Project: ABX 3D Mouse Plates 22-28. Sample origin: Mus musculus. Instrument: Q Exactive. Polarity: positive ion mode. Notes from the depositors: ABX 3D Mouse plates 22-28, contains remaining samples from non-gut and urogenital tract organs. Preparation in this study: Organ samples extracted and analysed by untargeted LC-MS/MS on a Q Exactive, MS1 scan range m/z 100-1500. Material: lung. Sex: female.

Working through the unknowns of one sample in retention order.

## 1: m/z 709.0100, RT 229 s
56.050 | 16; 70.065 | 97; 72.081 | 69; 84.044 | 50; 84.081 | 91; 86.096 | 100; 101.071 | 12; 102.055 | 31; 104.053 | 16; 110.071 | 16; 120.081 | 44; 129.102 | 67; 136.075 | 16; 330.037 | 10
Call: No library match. No confident formula. Fragments with one fitting formula: 86.096 C5H12N+, 84.081 C5H10N+, 70.065 C4H8N+.

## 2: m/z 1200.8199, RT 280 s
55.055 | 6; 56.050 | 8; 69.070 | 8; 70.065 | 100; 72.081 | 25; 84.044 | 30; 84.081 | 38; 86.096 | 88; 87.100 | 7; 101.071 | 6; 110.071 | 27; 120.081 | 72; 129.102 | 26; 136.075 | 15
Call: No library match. No confident formula. Fragments with one fitting formula: 120.081 C8H10N+, 86.096 C5H12N+, 70.065 C4H8N+.

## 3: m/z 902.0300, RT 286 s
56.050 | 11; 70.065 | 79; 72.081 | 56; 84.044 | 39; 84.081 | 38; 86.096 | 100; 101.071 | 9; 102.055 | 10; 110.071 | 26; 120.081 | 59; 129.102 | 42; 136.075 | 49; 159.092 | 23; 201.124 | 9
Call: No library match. No confident formula. Fragments with one fitting formula: 120.081 C8H10N+, 86.096 C5H12N+, 70.065 C4H8N+.

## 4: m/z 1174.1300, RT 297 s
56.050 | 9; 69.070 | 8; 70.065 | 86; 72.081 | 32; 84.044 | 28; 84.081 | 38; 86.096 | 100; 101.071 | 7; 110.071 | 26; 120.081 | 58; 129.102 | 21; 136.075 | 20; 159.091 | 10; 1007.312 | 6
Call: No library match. No confident formula. Fragments with one fitting formula: 120.081 C8H10N+, 86.096 C5H12N+, 70.065 C4H8N+.

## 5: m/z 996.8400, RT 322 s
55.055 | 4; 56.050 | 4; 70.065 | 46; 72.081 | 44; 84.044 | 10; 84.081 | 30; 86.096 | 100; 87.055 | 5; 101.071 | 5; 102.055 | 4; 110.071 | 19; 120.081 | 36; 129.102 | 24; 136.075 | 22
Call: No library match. No confident formula. Fragments with one fitting formula: 86.096 C5H12N+, 72.081 C4H10N+, 70.065 C4H8N+.

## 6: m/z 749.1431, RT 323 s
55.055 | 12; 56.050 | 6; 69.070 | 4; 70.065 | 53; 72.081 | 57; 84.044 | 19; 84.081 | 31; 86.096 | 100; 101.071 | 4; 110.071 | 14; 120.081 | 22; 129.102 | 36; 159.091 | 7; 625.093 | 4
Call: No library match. No confident formula. Fragments with one fitting formula: 86.096 C5H12N+, 72.081 C4H10N+, 70.065 C4H8N+.

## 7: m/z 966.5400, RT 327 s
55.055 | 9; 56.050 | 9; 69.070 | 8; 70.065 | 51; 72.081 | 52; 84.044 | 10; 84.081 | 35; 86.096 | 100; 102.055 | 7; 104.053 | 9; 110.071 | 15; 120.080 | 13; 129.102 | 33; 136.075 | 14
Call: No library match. No confident formula. Fragments with one fitting formula: 86.096 C5H12N+, 72.081 C4H10N+, 70.065 C4H8N+.

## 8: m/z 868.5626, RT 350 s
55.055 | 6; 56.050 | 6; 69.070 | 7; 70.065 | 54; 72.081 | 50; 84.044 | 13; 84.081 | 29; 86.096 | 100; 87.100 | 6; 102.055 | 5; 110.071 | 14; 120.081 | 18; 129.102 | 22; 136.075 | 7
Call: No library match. No confident formula. Fragments with one fitting formula: 86.096 C5H12N+, 72.081 C4H10N+, 70.065 C4H8N+.
